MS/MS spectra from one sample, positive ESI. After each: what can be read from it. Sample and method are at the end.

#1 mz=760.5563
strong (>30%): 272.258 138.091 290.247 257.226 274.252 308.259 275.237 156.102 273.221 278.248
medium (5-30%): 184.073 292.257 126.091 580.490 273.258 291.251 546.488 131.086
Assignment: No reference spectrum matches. No formula scored well. By mass alone: 156.102 C8H14NO2+, 131.086 C10H11+. tR 475 s.

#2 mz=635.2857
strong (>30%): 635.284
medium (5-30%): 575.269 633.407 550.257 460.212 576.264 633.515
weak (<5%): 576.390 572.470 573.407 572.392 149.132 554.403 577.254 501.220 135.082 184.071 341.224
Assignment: Best ion formula, uncertain: C37H39N4O6+. This scan alone may not settle the call. tR 476 s.

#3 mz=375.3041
strong (>30%): 249.165 [C19H21+ loss of C9H18] 375.304 [C28H39+ precursor] 250.171 [C19H22+•] 235.148 [C18H19+ loss of C10H20] 251.176 209.133 [C16H17+ loss of C12H22] 195.116 [C15H15+ loss of C13H24] 157.101 [C12H13+] 223.148 [C17H19+ loss of C11H20]
medium (5-30%): 234.140 [C18H18+•] 236.154 221.135 211.148 [C16H19+ loss of C12H20] 207.115 222.138 224.156 [C17H20+•] 169.101 [C13H13+] 237.164 [C18H21+ loss of C10H18]
Assignment: Best ion formula, uncertain: C28H39+. This scan alone may not settle the call. Confidence 0.76. tR 479 s.

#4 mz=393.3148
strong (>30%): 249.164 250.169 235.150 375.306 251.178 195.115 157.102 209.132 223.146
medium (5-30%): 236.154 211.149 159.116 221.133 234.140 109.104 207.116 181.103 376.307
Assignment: Best ion formula, uncertain: C28H41O+. This ion alone may not settle the call. tR 479 s.

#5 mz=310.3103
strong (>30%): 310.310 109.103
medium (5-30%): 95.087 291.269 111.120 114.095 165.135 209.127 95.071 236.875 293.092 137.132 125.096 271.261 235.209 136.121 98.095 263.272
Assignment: Best ion formula, uncertain: C20H40NO+. tR 479 s.

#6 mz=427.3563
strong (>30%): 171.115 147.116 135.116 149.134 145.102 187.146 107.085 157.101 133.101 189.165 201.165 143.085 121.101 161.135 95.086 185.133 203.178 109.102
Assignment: Best ion formula, uncertain: C29H47O2+. tR 480 s.

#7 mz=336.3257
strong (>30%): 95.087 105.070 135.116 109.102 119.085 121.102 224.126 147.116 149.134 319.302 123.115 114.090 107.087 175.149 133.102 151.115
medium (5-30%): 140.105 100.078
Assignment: Ion formula C22H42NO+; adduct and structure open. tR 481 s.

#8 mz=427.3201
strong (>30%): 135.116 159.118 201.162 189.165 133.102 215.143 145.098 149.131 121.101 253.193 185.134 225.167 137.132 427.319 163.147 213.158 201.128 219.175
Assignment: Ion formula C28H43O3+; adduct and structure open. tR 482 s.

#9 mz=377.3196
strong (>30%): 157.101 [C12H13+] 159.117 [C12H15+] 377.319 [C28H41+ precursor]
medium (5-30%): 158.102 197.132 [C15H17+ loss of C13H24] 149.133 [C11H17+] 171.118 107.087 251.178 [C19H23+ loss of C9H18] 142.080 160.120 253.194 [C19H25+ loss of C9H16] 185.133 183.118 237.162 [C18H21+ loss of C10H20]
weak (<5%): 211.149 [C16H19+ loss of C12H22] 375.303 155.085 [C12H11+]
Assignment: Best ion formula, uncertain: C28H41+. Confidence 0.75. tR 483 s.

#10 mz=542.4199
strong (>30%): 437.342 [C30H45O2+ loss of C4H11NO2]
medium (5-30%): 438.345 185.082 439.347
weak (<5%): 189.161 421.347 [C30H45O+ loss of C4H11NO3] 205.198 187.147 137.134 539.366 191.140 177.161 423.365 419.323 165.092 211.150 191.178 407.333
Assignment: Ion formula C34H56NO4+; adduct and structure open. This scan alone may not settle the call. Confidence 0.92. tR 483 s.

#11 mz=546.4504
strong (>30%): 185.080 [C9H13O4+]
medium (5-30%): 186.085 437.339 405.347 139.073 169.083 203.175 528.423 205.198 162.078 279.209 [C21H27+] 188.153 219.213 249.196 167.074 97.102 170.121 97.029 [C5H5O2+]
Assignment: Best ion formula, uncertain: C34H60NO4+. Confidence 0.82. tR 485 s.

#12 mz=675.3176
strong (>30%): 675.316 [C40H43N4O6+ precursor] 265.144 617.401
medium (5-30%): 615.296 [C38H39N4O4+ loss of C2H4O2] 247.131 [C13H17N3O2+•] 311.147 219.137 [C14H19O2+] 505.278 [C38H35N+•] 618.399 293.137 [C16H21O5+] 673.471 275.127 [C16H19O4+] 445.254 [C33H33O+] 266.150 557.375 201.128 [C14H17O+] 568.427 376.120 [C25H16N2O2+•]
Assignment: Best ion formula, uncertain: C40H43N4O6+. This scan alone may not settle the call. Confidence 0.70. tR 490 s.

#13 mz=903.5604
strong (>30%): 625.265 [C35H37N4O7+] 903.560 538.255 [C29H36N3O7+] 565.242 [C33H33N4O5+] 626.269
medium (5-30%): 537.250 [C32H33N4O4+] 503.242 607.258 [C37H37NO7+•] 844.521 [C53H70N3O6+ loss of C2H5NO] 358.200 [C21H28NO4+] 539.257 521.257 [C34H35NO4+•] 627.266 885.549 [C55H73N4O6+ loss of H2O] 624.262 504.241 [C33H32N2O3+•] 581.276 [C34H37N4O5+] 886.562
Assignment: Best ion formula, uncertain: C55H75N4O7+. This scan alone may not settle the call. Confidence 0.81. tR 494 s.

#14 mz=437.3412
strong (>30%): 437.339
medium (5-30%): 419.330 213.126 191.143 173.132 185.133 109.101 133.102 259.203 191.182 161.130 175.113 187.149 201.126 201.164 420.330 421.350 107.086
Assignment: Ion formula C30H45O2+; adduct and structure open. tR 495 s.

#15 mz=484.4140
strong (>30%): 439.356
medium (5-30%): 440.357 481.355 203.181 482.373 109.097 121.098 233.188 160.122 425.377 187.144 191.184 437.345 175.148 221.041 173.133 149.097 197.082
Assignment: Best ion formula, uncertain: C32H54NO2+. tR 500 s.

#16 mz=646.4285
strong (>30%): 646.427 [C35H61NNaO8+ precursor] 586.407 [C33H57NNaO6+ loss of C2H4O2]
medium (5-30%): 280.156 474.282 [C25H41NNaO6+ loss of C10H20O2] 262.144 [C15H20NO3+] 587.411 414.261 [C23H37NNaO4+] 234.149 [C14H20NO2+] 534.306 244.133 [C15H18NO2+] 281.159 216.138 [C14H18NO+] 526.386 218.153 [C14H20NO+]
weak (<5%): 235.135 [C17H17N+•] 588.410 298.163 475.285
Assignment: Best ion formula, uncertain: C35H61NNaO8+. Confidence 0.69. tR 501 s.

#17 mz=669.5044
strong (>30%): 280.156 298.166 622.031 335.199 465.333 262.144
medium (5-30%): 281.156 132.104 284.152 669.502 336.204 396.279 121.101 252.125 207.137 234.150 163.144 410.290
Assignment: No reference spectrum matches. No formula scored well. By mass alone: 163.144 C7H19N2O2+, 121.101 C9H13+. tR 501 s.

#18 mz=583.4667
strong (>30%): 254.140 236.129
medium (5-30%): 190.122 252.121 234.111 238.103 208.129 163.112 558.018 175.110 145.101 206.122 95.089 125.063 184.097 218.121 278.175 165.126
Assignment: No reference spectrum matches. No formula scored well. By mass alone: 163.112 C11H15O+, 145.101 C11H13+. tR 502 s.

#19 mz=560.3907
strong (>30%): 560.392 [C31H55NNaO6+ precursor] 500.370 [C29H51NNaO4+ loss of C2H4O2]
medium (5-30%): 254.138 [C13H20NO4+] 448.266 [C23H39NNaO6+ loss of C8H16] 388.246 [C21H35NNaO4+ loss of C10H20O2] 236.128 [C13H18NO3+] 305.172 [C16H26NaO4+] 190.123 [C12H16NO+] 501.373 208.135 252.123 [C13H18NO4+] 303.157 [C16H24NaO4+] 163.111 [C11H15O+] 218.117 [C13H16NO2+] 389.248
weak (<5%): 449.272 [C23H40NNaO6+•] 276.121 255.143
Assignment: C31H55NNaO6+; most likely C31H55NO6 as [M+Na]+. No structure assigned. Confidence 0.84. tR 502 s.

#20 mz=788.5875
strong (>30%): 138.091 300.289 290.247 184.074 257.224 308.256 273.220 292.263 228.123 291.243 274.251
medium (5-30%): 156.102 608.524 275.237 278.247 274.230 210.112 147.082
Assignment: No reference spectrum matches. No formula scored well. Losses from the precursor: C6H12O6 to 608.524. By mass alone: 156.102 C8H14NO2+. tR 504 s.

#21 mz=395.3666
strong (>30%): 159.116 [C12H15+] 145.101 [C11H13+] 395.366 [C29H47+ precursor] 147.117 [C11H15+] 133.101 [C10H13+] 199.148 [C15H19+ loss of C14H28] 173.134 131.085 [C10H11+]
medium (5-30%): 105.070 [C8H9+] 213.163 [C16H21+ loss of C13H26] 157.102 [C12H13+] 161.134 109.101 [C8H13+] 107.086 [C8H11+] 95.086 [C7H11+] 185.131 119.086 [C9H11+] 149.133 [C11H17+]
Assignment: Best ion formula, uncertain: C29H47+. Likely class: Steroids and steroid derivatives. Confidence 0.88. tR 508 s.
Ranked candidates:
- Ikshusterol, CCC(CCC(C)C1CCC2C3C(O)C=C4CC(O)CCC4(C)C3CCC12C)C(C)C as [M+H-2H2O]+, p=0.19
- Stigmast-4-ene-3,6-diol, CCC(CCC(C)C1CCC2C3CC(O)C4=CC(O)CCC4(C)C3CCC12C)C(C)C as [M+H-2H2O]+, p=0.04
- CCC(CCC(C)C1CCC2C3C=CC4=CC=CCC4(C)C3CCC12C)C(C)C as [M+H]+, p=0.04
- not listed, p=0.73

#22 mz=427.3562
strong (>30%): 427.357 [C29H47O2+ precursor]
medium (5-30%): 409.347 [C29H45O+ loss of H2O] 147.117 [C11H15+] 175.112 [C12H15O+] 159.117 [C12H15+] 157.102 271.204 149.132 [C11H17+] 109.101 [C8H13+] 410.350 135.117 [C10H15+] 133.100 [C10H13+] 253.195 [C19H25+ loss of C10H22O2] 107.085 [C8H11+] 121.103 197.130 199.147 [C15H19+] 189.163 [C14H21+]
Assignment: C29H47O2+; most likely C29H46O2 as [M+H]+. No structure assigned. Likely class: Steroids and steroid derivatives. Confidence 0.79. tR 510 s.

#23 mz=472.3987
strong (>30%): 106.049 [C3H8NO3+]
medium (5-30%): 427.359 143.083 123.117 [C9H15+] 109.101 [C8H13+] 125.102 428.347 161.132 [C12H17+] 189.162 455.373 [C27H51O5+ loss of NH3] 431.303 429.352 149.139 454.328 176.079 259.196 95.087 133.100
Assignment: Best ion formula, uncertain: C27H54NO5+. Confidence 0.83. tR 510 s.
Ranked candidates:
- CCC(O)CCC(C)(C)C1CC(O)C2(C)C(C(C)CCC(=O)OC)CCC2C1C(O)CC as [M+NH4]+, p=0.04
- CC(C)(CO)CCCCC1CCC(CCCC2CCC(CCCCC(C)(C)C(=O)O)O2)O1 as [M+NH4]+, p=0.04
- CCCCCCCCCCCCCCCCCCCCCCC(O)C(=O)NC(CO)C(=O)O as [M+H]+ (in silico), p=0.03
- not listed, p=0.89

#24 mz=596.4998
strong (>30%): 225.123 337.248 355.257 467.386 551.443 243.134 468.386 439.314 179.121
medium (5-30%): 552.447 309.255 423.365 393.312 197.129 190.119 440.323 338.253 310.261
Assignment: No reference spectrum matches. No formula scored well. Losses from the precursor: C2H7N to 551.443. tR 512 s.

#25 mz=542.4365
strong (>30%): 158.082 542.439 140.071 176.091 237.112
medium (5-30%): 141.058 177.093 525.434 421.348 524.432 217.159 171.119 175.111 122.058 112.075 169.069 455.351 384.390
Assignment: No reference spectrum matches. No formula scored well. By mass alone: 140.071 C7H10NO2+. tR 513 s.

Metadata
Source: Atta texana
Instrument: maXis
Extract: dichloromethane-methanol (2:1)
Material: fungus garden
Setting: fungus garden layer D
Method: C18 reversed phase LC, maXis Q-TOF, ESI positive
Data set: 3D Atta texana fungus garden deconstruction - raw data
